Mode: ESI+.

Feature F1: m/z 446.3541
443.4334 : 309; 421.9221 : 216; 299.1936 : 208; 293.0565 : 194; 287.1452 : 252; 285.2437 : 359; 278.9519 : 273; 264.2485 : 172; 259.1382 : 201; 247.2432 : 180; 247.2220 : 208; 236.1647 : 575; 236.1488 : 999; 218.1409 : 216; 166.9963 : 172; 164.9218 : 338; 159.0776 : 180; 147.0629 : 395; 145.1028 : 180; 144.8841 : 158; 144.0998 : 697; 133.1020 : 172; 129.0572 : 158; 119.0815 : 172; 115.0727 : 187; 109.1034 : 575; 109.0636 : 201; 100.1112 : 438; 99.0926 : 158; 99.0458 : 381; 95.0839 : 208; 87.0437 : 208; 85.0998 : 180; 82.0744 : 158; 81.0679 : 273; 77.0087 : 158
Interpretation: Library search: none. No confident formula. Fragments with one fitting formula: 133.1020 C10H13+, 119.0815 C4H11N2O2+, 100.1112 C6H14N+, 99.0926 C5H11N2+, 87.0437 C4H7O2+. RT 531 s.

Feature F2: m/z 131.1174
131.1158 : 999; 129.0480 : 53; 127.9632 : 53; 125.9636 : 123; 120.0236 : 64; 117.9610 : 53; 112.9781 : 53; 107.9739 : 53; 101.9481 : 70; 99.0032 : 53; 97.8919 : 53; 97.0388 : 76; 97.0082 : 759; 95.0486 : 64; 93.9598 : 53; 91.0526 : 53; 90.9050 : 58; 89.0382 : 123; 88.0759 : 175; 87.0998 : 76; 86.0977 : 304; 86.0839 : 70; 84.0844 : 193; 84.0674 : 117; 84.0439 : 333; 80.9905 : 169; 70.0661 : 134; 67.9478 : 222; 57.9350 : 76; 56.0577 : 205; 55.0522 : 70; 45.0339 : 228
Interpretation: Ion formula probably C6H15N2O+. RT 533 s.

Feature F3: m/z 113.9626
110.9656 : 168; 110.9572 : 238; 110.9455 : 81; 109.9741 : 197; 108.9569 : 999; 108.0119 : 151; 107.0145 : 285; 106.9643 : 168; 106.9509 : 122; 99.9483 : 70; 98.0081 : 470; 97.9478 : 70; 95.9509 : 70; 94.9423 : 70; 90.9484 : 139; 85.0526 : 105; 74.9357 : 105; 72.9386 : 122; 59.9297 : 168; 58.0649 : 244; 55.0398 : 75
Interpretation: Likely inorganic or metal-containing ion. Confidence 0.65. RT 534 s.

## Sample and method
Organism or sample type: Dictyotales
Instrument: UHPLC-ESI-MS qTof
Preparation in this study: Algal samples extracted, analysed by UHPLC-ESI-qTOF MS/MS.
Title: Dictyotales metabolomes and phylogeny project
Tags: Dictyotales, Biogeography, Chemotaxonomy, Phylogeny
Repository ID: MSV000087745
